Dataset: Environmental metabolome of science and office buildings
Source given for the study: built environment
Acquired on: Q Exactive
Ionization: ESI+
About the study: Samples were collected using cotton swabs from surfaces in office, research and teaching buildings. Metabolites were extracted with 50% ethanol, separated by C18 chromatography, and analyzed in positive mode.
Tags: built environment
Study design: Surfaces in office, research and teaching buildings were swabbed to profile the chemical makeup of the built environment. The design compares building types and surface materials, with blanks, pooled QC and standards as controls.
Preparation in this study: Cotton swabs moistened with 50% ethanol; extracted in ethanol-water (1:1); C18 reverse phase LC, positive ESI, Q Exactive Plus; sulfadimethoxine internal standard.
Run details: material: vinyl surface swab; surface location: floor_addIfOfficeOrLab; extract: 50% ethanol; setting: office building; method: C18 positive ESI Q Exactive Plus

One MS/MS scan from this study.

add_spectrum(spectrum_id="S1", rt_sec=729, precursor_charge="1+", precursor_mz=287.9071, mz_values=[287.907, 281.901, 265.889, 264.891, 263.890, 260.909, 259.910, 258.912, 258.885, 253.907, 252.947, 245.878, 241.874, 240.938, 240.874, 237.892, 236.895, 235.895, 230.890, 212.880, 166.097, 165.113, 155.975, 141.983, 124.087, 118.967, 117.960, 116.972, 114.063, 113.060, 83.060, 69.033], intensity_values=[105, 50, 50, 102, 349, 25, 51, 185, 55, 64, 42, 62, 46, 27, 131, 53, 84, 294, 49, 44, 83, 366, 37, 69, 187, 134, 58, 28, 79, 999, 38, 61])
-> Reads as inorganic or metal-containing ion. (p = 0.80)
